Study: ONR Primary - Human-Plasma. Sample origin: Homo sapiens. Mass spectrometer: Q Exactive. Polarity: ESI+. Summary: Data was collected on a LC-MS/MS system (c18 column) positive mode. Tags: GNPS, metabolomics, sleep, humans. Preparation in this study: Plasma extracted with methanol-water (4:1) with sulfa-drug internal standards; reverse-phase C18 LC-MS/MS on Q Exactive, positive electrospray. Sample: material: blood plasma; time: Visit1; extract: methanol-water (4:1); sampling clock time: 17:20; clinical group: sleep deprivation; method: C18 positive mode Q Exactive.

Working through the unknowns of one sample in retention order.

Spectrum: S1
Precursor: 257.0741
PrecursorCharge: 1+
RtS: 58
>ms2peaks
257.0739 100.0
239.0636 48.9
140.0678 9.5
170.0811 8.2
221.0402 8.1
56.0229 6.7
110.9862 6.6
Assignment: Tentatively Ethylenediaminetriacetic acid, O=C(O)CNCCN(CC(=O)O)CC(=O)O (C8H14N2O6, [M+Na]+). Likely class: Carboxylic acids and derivatives. Another ion of the same compound would help confirm this.
Peak assignments: 140.0678 C5H11NNaO2+; 170.0811 C8H12NO3+; 239.0636 C8H12N2NaO5+; 257.0739 C8H14N2NaO6+ precursor

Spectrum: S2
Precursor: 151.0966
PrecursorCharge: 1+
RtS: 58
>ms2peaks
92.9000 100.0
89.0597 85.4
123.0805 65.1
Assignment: Likely formula C6H14O4 ([M+H]+, ion C6H15O4+).

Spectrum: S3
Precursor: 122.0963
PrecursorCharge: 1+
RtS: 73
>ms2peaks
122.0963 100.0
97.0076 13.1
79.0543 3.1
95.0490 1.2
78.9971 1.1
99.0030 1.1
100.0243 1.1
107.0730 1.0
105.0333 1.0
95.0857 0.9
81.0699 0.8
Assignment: Tentative composition C8H12N+.

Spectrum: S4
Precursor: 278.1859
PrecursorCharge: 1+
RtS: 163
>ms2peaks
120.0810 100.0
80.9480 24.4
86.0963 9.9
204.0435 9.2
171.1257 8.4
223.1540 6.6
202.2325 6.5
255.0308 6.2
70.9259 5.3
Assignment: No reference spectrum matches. Ranked ion formulas (unconfirmed): C15H24N3O2+, score 0.33. Low-mass fragments fit 120.0810 C8H10N+, 86.0963 C5H12N+. Often a marker: 120.0810 (phenylalanine immonium); isomers are possible.

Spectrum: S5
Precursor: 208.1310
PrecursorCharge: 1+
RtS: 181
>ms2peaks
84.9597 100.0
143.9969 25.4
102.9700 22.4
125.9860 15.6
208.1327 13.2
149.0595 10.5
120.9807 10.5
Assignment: Tentative composition C10H19NNaO2+. Another ion of the same compound would help confirm this. Some main peaks are unassigned, so the spectrum may be mixed.

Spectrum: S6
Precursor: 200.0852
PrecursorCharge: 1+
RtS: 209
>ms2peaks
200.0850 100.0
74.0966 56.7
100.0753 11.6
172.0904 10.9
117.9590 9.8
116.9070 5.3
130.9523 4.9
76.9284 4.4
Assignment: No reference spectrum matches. Ranked ion formulas (unconfirmed): C8H14N3OS+, score 0.57. The first would be C8H13N3OS as [M+H]+. If C8H14N3OS+: peaks explained: 172.0904 C7H14N3S+, 100.0753 C5H10NO+, 74.0966 C4H12N+. Mass differences fit CO to 172.0904.

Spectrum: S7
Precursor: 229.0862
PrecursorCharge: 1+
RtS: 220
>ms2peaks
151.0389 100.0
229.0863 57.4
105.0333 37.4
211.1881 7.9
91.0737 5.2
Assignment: Likely formula C14H12O3 ([M+H]+, ion C14H13O3+).
Peak assignments: 105.0333 C7H5O+; 151.0389 C8H7O3+; 229.0863 C14H13O3+ precursor
Ranked candidates for C14H12O3 [M+H]+: oxybenzone, COc1ccc(C(=O)c2ccccc2)c(O)c1 (0.44); (2-hydroxy-5-methoxyphenyl)-phenylmethanone, COc1ccc(O)c(C(=O)c2ccccc2)c1 (0.06); (4-hydroxy-3-methoxyphenyl)-phenylmethanone, COc1cc(C(=O)c2ccccc2)ccc1O (0.04); none of these (0.46)

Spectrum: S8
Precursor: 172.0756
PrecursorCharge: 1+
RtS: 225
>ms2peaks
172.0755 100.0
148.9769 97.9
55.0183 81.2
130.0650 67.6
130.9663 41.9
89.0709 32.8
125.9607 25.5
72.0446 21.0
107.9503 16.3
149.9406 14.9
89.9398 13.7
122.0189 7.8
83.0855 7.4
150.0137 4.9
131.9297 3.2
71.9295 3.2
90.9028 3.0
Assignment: Tentatively Indole-3-propionic acid, O=C(O)CCc1c[nH]c2ccccc12 (C11H11NO2, [M+H-H2O]+).

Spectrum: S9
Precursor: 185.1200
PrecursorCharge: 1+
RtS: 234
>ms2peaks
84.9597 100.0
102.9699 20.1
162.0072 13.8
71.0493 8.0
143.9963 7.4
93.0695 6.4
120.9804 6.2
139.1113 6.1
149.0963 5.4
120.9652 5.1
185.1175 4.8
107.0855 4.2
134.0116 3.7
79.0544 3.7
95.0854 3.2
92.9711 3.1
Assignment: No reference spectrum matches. No confident formula.

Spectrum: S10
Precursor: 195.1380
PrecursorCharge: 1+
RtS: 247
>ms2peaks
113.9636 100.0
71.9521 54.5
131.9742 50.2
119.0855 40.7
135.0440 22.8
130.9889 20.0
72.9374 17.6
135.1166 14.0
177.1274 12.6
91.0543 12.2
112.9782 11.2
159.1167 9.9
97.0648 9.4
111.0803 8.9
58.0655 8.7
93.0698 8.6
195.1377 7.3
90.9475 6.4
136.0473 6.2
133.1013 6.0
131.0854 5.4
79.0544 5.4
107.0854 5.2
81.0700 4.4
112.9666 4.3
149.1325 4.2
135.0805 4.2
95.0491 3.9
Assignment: Tentative composition C12H19O2+. Some main peaks are unassigned, so the spectrum may be mixed.

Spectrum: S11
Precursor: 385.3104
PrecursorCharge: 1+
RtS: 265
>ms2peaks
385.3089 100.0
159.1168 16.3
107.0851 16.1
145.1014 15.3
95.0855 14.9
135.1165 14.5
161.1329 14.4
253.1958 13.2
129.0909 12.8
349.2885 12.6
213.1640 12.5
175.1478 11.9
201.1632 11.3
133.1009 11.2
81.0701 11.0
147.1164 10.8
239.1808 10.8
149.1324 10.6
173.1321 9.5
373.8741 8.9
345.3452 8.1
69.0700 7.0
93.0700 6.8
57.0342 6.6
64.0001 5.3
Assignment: Tentative composition C26H41O2+.
Peak assignments: 57.0342 C3H5O+; 69.0700 C5H9+; 81.0701 C6H9+; 93.0700 C7H9+; 95.0855 C7H11+; 107.0851 C8H11+; 129.0909 C7H13O2+; 133.1009 C10H13+; 135.1165 C10H15+; 145.1014 C11H13+; 147.1164 C11H15+; 149.1324 C11H17+; 159.1168 C12H15+; 161.1329 C12H17+; 173.1321 C13H17+; 175.1478 C13H19+; 201.1632 C15H21+; 213.1640 C16H21+; 253.1958 C19H25+; 349.2885 C26H37+; 385.3089 C26H41O2+ precursor

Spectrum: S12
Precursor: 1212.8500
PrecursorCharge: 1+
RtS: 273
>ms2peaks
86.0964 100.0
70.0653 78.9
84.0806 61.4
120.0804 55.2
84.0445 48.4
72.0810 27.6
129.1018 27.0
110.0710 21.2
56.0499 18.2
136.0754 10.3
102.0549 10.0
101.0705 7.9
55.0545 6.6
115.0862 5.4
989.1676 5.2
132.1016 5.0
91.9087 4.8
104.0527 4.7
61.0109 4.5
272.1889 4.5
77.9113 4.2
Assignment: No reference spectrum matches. No confident formula. Low-mass fragments fit 136.0754 C8H10NO+, 129.1018 C6H13N2O+, 120.0804 C8H10N+, 115.0862 C5H11N2O+, 110.0710 C5H8N3+, 102.0549 C4H8NO2+, 101.0705 C4H9N2O+, 86.0964 C5H12N+, 84.0806 C5H10N+, 84.0445 C4H6NO+, 72.0810 C4H10N+, 70.0653 C4H8N+, 56.0499 C3H6N+, 55.0545 C4H7+. Often a marker: 120.0804 (phenylalanine immonium), 110.0710 (histidine immonium), 86.0964 (leucine or isoleucine immonium); isomers are possible.

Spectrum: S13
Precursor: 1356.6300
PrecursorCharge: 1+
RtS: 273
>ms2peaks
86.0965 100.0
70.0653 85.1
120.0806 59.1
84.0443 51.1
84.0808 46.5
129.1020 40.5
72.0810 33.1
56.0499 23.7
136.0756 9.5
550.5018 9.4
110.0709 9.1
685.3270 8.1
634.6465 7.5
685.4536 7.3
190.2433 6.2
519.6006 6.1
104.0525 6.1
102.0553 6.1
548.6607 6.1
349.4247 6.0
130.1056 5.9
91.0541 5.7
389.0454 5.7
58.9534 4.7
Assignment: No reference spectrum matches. No confident formula. Low-mass fragments fit 136.0756 C8H10NO+, 129.1020 C6H13N2O+, 120.0806 C8H10N+, 110.0709 C5H8N3+, 102.0553 C4H8NO2+, 91.0541 C7H7+, 86.0965 C5H12N+, 84.0808 C5H10N+, 84.0443 C4H6NO+, 72.0810 C4H10N+, 70.0653 C4H8N+, 56.0499 C3H6N+. Often a marker: 120.0806 (phenylalanine immonium), 86.0965 (leucine or isoleucine immonium), 84.0808 (lysine or pipecolate immonium); isomers are possible.

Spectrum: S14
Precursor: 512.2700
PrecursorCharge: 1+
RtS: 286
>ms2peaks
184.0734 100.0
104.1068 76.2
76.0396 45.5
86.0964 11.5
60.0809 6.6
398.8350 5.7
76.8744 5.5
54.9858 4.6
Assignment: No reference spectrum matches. No confident formula. Low-mass fragments fit 104.1068 C5H14NO+, 86.0964 C5H12N+, 76.0396 C2H6NO2+, 60.0809 C3H10N+. Often a marker: 104.1068 (choline); isomers are possible.

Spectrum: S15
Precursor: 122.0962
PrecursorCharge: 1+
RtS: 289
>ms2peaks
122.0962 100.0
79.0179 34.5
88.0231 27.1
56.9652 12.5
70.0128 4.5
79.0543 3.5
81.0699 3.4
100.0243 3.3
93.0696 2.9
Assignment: Tentative composition C8H12N+. This spectrum alone may not be enough to confirm it.

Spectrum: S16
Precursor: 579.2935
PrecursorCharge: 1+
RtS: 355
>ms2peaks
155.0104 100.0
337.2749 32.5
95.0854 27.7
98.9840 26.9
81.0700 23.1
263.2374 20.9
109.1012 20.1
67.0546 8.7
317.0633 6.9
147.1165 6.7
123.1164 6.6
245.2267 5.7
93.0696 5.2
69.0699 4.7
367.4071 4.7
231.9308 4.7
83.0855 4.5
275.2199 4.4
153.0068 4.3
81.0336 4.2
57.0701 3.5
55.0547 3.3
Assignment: Tentative composition C27H48O11P+. Likely class: Glycerophospholipids.
Peak assignments: 67.0546 C5H7+; 69.0699 C5H9+; 81.0336 C5H5O+; 81.0700 C6H9+; 83.0855 C6H11+; 93.0696 C7H9+; 95.0854 C7H11+; 98.9840 H4O4P+; 109.1012 C8H13+; 123.1164 C9H15+; 147.1165 C11H15+; 155.0104 C3H8O5P+; 245.2267 C18H29+; 263.2374 C18H31O+; 317.0633 C9H18O10P+
